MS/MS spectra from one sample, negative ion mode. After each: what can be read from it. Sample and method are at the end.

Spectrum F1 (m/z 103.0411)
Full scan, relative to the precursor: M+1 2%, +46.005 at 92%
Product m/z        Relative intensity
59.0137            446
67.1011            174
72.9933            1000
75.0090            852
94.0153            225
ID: No confident match or formula. Retention time: 8.4 min. CE 53.

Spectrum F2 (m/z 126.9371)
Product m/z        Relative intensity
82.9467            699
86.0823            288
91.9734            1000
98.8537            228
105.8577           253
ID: Likely inorganic or metal-containing ion. Retention time: 8.4 min. CE 53.

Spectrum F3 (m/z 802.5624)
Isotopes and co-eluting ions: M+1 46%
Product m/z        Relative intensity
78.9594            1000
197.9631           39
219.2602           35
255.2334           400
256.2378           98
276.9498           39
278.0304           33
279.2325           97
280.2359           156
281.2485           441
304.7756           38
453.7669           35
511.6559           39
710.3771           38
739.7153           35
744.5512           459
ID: Likely formula C42H80NO8P ([M+HCOO]-, ion C43H81NO10P-). A better scan would help confirm this. Retention time: 8.4 min. CE 53.
Fragment ions: 281.2485 C18H33O2-; 255.2334 C16H31O2-; 78.9594 O3P-

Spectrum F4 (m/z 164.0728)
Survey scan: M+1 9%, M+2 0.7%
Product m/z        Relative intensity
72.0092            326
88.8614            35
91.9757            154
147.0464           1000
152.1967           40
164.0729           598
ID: Likely formula C9H11NO2 ([M-H]-, ion C9H10NO2-). Retention time: 8.4 min. CE 53.
Structure candidates for C9H11NO2 [M-H]-, most likely first: 14% Phenylalanine, NC(Cc1ccccc1)C(=O)O; 86% other
Fragment ions: 164.0729 precursor; 147.0464 C9H7O2-; 72.0092 C2H2NO2-

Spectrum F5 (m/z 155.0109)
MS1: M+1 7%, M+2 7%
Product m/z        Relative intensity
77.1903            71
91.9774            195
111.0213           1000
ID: Tentative composition C3H8O5P-. A better scan would help confirm this. Retention time: 8.4 min. CE 53.
Fragment ions: 111.0213 C2H8O3P-

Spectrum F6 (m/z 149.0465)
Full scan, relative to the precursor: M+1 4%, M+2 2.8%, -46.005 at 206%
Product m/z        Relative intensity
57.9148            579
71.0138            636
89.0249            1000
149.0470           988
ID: Tentative composition C6H5N4O-. Retention time: 8.4 min. CE 53.

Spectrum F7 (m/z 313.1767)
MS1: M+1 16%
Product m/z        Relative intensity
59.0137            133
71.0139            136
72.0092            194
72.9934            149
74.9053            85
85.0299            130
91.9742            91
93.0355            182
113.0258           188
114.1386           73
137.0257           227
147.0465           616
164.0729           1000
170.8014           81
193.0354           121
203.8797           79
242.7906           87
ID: No confident match or formula. Retention time: 8.4 min. CE 53.

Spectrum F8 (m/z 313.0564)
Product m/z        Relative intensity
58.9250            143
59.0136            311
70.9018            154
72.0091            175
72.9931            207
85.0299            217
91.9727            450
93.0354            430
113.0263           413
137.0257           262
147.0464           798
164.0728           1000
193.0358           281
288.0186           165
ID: Likely formula C13H14O9 ([M-H]-, ion C13H13O9-). A better scan would help confirm this. The spectrum may be mixed. Retention time: 8.4 min. CE 53.
Structure candidates for C13H14O9 [M-H]-, most likely first: 9% O=C(OC1OC(C(=O)O)C(O)C(O)C1O)c1ccc(O)cc1; 4% 1-Salicylate glucuronide, O=C(O)c1ccccc1OC1OC(C(=O)O)C(O)C(O)C1O; 3% Salicylacyl glucuronide, O=C(OC1OC(C(=O)O)C(O)C(O)C1O)c1ccccc1O; 84% other
Fragment ions: 193.0358 C6H9O7-; 147.0464 C9H7O2-; 137.0257 C7H5O3-; 93.0354 C6H5O-; 85.0299 C4H5O2-; 72.9931 C2HO3-; 59.0136 C2H3O2-

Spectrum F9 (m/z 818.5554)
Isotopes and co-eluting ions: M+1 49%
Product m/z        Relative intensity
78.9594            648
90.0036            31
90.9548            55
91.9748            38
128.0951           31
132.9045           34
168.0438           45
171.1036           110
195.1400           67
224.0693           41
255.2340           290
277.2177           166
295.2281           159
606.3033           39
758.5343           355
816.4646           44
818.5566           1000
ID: Tentatively the lipid PC 34:2;O (C42H80NO9P, [M+HCOO]-). Retention time: 8.5 min. CE 53.
Fragment ions: 818.5566 precursor; 758.5343 C41H77NO9P-; 295.2281 C18H31O3-; 277.2177 C18H29O2-; 255.2340 C16H31O2-; 224.0693 C7H15NO5P-; 195.1400 C12H19O2-; 171.1036 C9H15O3-; 168.0438 C4H11NO4P-; 78.9594 O3P-

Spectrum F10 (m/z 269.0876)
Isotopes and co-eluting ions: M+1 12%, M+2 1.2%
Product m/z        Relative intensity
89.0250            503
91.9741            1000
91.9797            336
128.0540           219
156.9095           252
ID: Tentative composition C9H17O9-. A better scan would help confirm this. Retention time: 8.5 min. CE 53.

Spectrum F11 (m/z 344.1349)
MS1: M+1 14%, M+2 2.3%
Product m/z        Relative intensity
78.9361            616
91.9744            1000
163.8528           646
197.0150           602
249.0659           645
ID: Tentative composition C15H22NO8-. A better scan would help confirm this. Much of the strong signal is not assigned to this ion. Retention time: 8.5 min. CE 53.

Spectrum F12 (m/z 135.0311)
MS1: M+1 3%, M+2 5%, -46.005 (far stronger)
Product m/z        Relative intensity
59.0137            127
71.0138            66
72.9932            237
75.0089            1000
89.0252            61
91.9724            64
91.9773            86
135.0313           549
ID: No annotation. Retention time: 8.5 min. CE 53.

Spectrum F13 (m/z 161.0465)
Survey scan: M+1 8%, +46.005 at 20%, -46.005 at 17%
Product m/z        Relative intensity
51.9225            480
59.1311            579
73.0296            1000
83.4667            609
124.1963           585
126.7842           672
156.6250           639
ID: Tentative composition C7H5N4O-. This ion alone may not settle the call. Much of the strong signal is not assigned to this ion. Retention time: 8.5 min. CE 53.

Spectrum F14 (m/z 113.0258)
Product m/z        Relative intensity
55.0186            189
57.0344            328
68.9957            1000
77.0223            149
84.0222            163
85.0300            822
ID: No confident match or formula. The spectrum may be mixed. Retention time: 8.5 min. CE 53.

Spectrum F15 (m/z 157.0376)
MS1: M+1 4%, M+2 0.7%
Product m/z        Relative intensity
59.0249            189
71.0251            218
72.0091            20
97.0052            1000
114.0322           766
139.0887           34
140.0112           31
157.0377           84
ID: [M-H]- of C4H6N4O3; a weak lead is Allantoin, NC(=O)NC1N=C(O)N=C1O or something close to it. Retention time: 8.6 min. CE 53.
Structure candidates for C4H6N4O3 [M-H]-, most likely first: 49% Allantoin, NC(=O)NC1N=C(O)N=C1O; 51% other
Fragment ions: 157.0377 precursor; 114.0322 C3H4N3O2-; 97.0052 C3HN2O2-; 71.0251 C2H3N2O-

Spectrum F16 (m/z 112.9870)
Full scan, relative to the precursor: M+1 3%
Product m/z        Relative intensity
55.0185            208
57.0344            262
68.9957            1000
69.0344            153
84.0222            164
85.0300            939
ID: Unknown. Retention time: 8.6 min. CE 53.

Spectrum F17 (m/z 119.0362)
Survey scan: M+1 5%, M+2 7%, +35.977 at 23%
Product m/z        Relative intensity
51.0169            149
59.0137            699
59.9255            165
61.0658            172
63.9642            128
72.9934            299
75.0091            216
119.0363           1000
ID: Tentative composition C5H3N4-. This ion alone may not settle the call. Much of the strong signal is not assigned to this ion. Retention time: 8.6 min. CE 53.

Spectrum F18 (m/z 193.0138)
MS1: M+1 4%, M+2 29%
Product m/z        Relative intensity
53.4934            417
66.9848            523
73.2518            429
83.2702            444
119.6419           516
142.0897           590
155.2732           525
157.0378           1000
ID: Tentative composition C9H5O5-. Much of the strong signal is not assigned to this ion. Retention time: 8.7 min. CE 53.

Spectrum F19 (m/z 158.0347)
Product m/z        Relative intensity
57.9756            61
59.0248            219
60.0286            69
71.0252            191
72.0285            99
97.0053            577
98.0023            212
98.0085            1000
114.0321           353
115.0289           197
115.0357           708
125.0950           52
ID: Unknown. The spectrum may be mixed. Retention time: 8.7 min. CE 53.

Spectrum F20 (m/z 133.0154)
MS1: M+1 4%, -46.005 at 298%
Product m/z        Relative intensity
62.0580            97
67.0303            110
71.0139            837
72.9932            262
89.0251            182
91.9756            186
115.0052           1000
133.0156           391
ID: Losses from the precursor: H2O to 115.0052, CO2 to 89.0251. Retention time: 8.7 min. CE 53.

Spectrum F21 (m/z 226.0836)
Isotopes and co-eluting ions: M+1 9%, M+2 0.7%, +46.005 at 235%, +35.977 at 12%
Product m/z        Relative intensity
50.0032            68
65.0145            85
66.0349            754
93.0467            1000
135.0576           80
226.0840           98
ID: [M-H]- of C9H13N3O4, probably Deoxycytidine, N=c1ccn(C2CC(O)C(CO)O2)c(O)n1. Retention time: 8.7 min. CE 53.
Structure candidates for C9H13N3O4 [M-H]-, most likely first: 89% Deoxycytidine, N=c1ccn(C2CC(O)C(CO)O2)c(O)n1; 11% other
Fragment ions: 226.0840 precursor; 135.0576 C7H7N2O-; 93.0467 C5H5N2-; 66.0349 C4H4N-; 65.0145 C3HN2-; 50.0032 C3N-

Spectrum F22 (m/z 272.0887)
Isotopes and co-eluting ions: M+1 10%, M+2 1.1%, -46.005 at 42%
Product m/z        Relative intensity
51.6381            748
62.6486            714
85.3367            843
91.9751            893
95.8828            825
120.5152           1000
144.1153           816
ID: Tentative composition C10H14N3O6-. Much of the strong signal is not assigned to this ion. Retention time: 8.7 min. CE 53.

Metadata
Sample origin: Rattus norvegicus
MS platform: Thermo Q Exactive Orbitrap
Treatment: vehicle (saline)
Health: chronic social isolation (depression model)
Material: serum
Time: 3 weeks treatment
Sample metadata: group: Chronic social isolation; chromatography: HILIC; SeQuant ZIC-HILIC (150 x 2.1mm,5um)
Dataset: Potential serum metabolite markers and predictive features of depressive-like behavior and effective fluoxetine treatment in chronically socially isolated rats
